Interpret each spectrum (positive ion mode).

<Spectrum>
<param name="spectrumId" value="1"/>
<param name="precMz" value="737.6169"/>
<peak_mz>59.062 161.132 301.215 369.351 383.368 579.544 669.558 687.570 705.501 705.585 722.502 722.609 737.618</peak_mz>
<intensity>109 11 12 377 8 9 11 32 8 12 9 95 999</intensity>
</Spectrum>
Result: Best ion formula, uncertain: C47H81N2O4+. Another ion of the same compound would help confirm this. Elutes at 528 s.
Peak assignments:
369.351 C27H45+
737.618 C47H81N2O4+ precursor

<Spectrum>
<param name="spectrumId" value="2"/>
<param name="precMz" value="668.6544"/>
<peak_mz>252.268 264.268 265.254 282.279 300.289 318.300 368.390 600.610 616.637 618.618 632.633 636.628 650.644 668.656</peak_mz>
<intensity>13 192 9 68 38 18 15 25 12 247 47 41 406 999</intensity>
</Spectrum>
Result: Best ion formula, uncertain: C42H86NO4+. Likely class: Sphingolipids. Elutes at 522 s.
Peak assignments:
264.268 C18H34N+
282.279 C18H36NO+
300.289 C18H38NO2+
318.300 C18H40NO3+
600.610 C41H78NO+ (loss of CH8O3)
618.618 C41H80NO2+ (loss of CH6O2)
632.633 C42H82NO2+ (loss of 2 H2O)
636.628 C41H82NO3+ (loss of CH4O)
650.644 C42H84NO3+ (loss of H2O)
668.656 C42H86NO4+ precursor

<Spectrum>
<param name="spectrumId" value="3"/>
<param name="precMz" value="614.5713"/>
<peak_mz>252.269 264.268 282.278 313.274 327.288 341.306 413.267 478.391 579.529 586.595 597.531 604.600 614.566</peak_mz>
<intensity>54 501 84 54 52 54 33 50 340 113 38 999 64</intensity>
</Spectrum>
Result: The ion is C37H76NO5+. Much of the strong signal is not assigned to this ion. Elutes at 509 s.

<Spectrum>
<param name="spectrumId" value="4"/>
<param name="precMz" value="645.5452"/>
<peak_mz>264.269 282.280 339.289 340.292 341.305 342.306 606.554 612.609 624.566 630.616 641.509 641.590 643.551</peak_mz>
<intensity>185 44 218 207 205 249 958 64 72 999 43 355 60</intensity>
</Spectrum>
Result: The ion is C39H74NaO5+. A better scan would help confirm this. Elutes at 511 s.

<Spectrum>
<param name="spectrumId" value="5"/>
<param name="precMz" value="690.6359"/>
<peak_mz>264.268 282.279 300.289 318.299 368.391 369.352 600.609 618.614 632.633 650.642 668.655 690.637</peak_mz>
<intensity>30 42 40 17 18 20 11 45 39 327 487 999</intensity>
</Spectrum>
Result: Reads as inorganic or metal-containing ion. Elutes at 522 s.

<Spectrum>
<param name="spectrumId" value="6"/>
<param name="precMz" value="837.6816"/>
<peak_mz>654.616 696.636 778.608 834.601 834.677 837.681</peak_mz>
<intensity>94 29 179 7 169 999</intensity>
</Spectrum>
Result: C47H95N2NaO6P+; most likely C47H95N2O6P as [M+Na]+. No structure assigned. Elutes at 505 s.
Peak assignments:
778.608 C44H86NNaO6P+ (loss of C3H9N)
837.681 C47H95N2NaO6P+ precursor

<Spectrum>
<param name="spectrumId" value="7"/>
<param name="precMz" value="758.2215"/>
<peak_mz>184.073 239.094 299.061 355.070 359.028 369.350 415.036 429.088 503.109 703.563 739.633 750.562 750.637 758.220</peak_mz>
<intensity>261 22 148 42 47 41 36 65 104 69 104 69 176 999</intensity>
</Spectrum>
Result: Reads as siloxane background ion. Elutes at 517 s.

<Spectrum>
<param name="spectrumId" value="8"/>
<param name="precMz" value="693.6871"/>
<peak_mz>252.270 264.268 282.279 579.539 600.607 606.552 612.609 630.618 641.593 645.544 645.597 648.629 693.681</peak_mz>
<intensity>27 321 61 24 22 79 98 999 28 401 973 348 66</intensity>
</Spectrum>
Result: Best ion formula, uncertain: C44H89N2O3+. Elutes at 512 s.
Peak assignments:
264.268 C18H34N+
282.279 C18H36NO+
612.609 C42H78NO+ (loss of C2H11NO2)
630.618 C42H80NO2+ (loss of C2H9NO)
648.629 C42H82NO3+ (loss of C2H7N)
693.681 C44H89N2O3+ precursor

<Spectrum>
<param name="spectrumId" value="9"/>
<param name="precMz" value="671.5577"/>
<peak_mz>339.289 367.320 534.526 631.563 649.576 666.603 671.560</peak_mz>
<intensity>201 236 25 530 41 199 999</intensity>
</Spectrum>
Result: Best ion formula, uncertain: C41H76NaO5+. Elutes at 514 s.

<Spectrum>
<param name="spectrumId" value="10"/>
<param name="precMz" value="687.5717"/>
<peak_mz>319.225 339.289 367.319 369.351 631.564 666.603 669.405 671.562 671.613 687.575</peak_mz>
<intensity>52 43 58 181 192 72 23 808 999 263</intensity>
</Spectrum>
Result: Best ion formula, uncertain: C47H75O3+. A better scan would help confirm this. Much of the strong signal is not assigned to this ion. Elutes at 514 s.

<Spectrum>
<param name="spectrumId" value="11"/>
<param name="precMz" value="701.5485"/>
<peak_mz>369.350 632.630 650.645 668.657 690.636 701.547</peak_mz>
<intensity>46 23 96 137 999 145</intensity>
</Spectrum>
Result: The ion is C45H74NaO4+. Another ion of the same compound would help confirm this. Much of the strong signal is not assigned to this ion. Elutes at 522 s.

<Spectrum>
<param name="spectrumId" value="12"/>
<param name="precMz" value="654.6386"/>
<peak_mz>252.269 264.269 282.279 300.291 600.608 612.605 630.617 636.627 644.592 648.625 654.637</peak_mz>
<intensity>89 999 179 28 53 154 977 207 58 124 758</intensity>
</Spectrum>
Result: C41H84NO4+; most likely C41H83NO4 as [M+H]+. No structure assigned. Likely class: Sphingolipids. Elutes at 509 s.
Peak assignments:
252.269 C17H34N+
264.269 C18H34N+
282.279 C18H36NO+
600.608 C41H78NO+ (loss of 3 H2O)
636.627 C41H82NO3+ (loss of H2O)
654.637 C41H84NO4+ precursor

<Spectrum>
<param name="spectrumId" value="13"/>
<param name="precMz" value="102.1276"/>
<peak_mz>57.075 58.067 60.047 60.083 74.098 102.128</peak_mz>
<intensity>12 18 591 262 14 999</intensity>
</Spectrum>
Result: Best ion formula, uncertain: C6H16N+. Elutes at 513 s.

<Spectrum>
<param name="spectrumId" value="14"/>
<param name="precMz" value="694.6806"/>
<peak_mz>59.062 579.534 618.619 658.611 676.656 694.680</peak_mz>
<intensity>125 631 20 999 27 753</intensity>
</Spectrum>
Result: Reads as inorganic or metal-containing ion. Elutes at 524 s.

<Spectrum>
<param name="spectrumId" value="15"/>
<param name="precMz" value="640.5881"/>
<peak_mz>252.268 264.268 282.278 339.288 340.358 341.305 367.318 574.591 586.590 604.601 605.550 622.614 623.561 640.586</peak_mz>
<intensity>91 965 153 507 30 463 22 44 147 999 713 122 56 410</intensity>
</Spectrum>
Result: The ion is C39H78NO5+. Likely class: Glycerolipids. Elutes at 509 s.
Peak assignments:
252.268 C17H34N+
264.268 C18H34N+
282.278 C18H36NO+
339.288 C21H39O3+
341.305 C21H41O3+
605.550 C39H73O4+ (loss of H2O + NH3)
623.561 C39H75O5+ (loss of NH3)
640.586 C39H78NO5+ precursor

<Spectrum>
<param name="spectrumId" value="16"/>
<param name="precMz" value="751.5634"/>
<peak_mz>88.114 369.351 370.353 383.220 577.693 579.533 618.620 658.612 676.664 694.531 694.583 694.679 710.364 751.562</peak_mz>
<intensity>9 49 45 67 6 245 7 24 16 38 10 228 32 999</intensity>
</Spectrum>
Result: The ion is C49H76NaO4+. Another ion of the same compound would help confirm this. Elutes at 525 s.

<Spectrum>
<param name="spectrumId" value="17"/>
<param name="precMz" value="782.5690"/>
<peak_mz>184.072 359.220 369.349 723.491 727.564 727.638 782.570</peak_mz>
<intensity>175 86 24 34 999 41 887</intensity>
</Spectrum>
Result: Likely the lipid PC 36:4 (C44H80NO8P, [M+H]+). A better scan would help confirm this. Elutes at 515 s.
Peak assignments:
184.072 C5H15NO4P+
727.564 C42H80O7P+ (loss of C2HNO)
782.570 C44H81NO8P+ precursor

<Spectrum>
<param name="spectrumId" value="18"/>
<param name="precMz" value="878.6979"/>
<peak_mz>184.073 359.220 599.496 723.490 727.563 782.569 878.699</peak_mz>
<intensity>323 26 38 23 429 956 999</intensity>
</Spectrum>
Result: Best ion formula, uncertain: C52H97NO7P+. A better scan would help confirm this. Elutes at 515 s.

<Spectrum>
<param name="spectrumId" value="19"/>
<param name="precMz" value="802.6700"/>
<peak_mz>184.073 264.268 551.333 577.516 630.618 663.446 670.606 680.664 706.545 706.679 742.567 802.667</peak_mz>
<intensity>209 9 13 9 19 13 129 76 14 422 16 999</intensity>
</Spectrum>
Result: C46H93NO7P+; most likely C46H92NO7P as [M+H]+. No structure assigned. Likely class: Glycerophospholipids. A better scan would help confirm this. Elutes at 510 s.
Peak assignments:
184.073 C5H15NO4P+
630.618 C42H80NO2+ (loss of C4H13O5P)
802.667 C46H93NO7P+ precursor

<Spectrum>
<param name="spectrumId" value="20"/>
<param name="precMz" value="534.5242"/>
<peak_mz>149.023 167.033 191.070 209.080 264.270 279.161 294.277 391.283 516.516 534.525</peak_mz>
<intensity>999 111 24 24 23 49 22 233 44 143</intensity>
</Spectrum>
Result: Best ion formula, uncertain: C35H68NO2+. A better scan would help confirm this. Much of the strong signal is not assigned to this ion. Elutes at 514 s.

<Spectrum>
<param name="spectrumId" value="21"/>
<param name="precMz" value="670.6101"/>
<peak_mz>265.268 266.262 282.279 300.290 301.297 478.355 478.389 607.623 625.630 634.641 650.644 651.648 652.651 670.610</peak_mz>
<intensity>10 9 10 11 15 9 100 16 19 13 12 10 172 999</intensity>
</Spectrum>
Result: The ion is C42H81NNaO3+. Another ion of the same compound would help confirm this. Elutes at 520 s.

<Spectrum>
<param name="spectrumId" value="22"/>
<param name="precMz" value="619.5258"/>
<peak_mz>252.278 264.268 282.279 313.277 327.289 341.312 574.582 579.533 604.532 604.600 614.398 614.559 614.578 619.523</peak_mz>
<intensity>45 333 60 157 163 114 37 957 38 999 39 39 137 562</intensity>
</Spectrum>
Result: The ion is C37H72NaO5+. Another ion of the same compound would help confirm this. Much of the strong signal is not assigned to this ion. Elutes at 509 s.

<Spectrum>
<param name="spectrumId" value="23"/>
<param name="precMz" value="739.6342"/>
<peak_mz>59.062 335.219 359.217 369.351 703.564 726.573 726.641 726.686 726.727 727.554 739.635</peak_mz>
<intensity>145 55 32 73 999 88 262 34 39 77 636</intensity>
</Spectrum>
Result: The ion is C47H83N2O4+. Another ion of the same compound would help confirm this. Much of the strong signal is not assigned to this ion. Elutes at 517 s.

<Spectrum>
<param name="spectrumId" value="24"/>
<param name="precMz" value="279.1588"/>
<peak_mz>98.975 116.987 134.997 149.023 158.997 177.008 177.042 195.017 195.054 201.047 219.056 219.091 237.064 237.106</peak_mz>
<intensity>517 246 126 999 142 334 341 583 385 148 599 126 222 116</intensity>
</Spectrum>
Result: C16H23O4+; most likely C16H22O4 as [M+H]+. No structure assigned. Much of the strong signal is not assigned to this ion. Elutes at 519 s.

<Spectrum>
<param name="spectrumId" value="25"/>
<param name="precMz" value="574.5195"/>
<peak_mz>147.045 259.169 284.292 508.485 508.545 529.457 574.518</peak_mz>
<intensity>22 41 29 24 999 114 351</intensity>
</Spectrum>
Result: The ion is C37H68NO3+. A better scan would help confirm this. Much of the strong signal is not assigned to this ion. Elutes at 506 s.

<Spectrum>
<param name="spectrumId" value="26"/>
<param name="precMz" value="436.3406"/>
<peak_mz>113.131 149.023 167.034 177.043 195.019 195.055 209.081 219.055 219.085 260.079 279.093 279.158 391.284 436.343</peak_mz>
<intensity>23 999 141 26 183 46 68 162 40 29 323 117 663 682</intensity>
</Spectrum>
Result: Best ion formula, uncertain: C26H46NO4+. Elutes at 519 s.
Peak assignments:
149.023 C8H5O3+
167.034 C8H7O4+
209.081 C11H13O4+
279.158 C16H23O4+ (loss of C10H23N)
391.284 C24H39O4+ (loss of C2H7N)
436.343 C26H46NO4+ precursor
Structure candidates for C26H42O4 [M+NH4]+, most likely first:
Diisononyl phthalate, CC(C)CCCCCCOC(=O)c1ccccc1C(=O)OCCCCCCC(C)C (0.19)
not listed (0.81)

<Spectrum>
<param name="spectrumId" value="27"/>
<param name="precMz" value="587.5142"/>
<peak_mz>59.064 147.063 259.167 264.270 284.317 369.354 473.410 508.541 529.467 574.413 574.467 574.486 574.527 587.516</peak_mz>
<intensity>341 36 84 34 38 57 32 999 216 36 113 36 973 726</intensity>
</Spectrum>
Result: Best ion formula, uncertain: C37H67N2O3+. Another ion of the same compound would help confirm this. Much of the strong signal is not assigned to this ion. Elutes at 507 s.

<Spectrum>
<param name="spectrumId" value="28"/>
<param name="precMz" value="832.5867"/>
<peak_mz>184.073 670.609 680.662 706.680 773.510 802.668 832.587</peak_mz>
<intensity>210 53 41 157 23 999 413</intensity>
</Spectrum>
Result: Best ion formula, uncertain: C48H83NO8P+. Much of the strong signal is not assigned to this ion. Elutes at 510 s.

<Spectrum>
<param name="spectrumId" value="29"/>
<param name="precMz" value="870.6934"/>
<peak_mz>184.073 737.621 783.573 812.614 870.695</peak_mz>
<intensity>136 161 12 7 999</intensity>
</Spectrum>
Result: C50H97NO8P+; most likely C50H96NO8P as [M+H]+. No structure assigned. Likely class: Glycerophospholipids. Elutes at 528 s.
Peak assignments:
184.073 C5H15NO4P+
737.621 C45H86O5P+ (loss of C5H11NO3)
812.614 C46H87NO8P+ (loss of C4H10)
870.695 C50H97NO8P+ precursor

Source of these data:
Organism or sample type: Mus musculus
Preparation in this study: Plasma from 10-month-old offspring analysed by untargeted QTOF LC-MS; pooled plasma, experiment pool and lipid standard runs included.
Run details: treatment: maternal Mediterranean diet plus BPA; time: 10 months; material: plasma
Title: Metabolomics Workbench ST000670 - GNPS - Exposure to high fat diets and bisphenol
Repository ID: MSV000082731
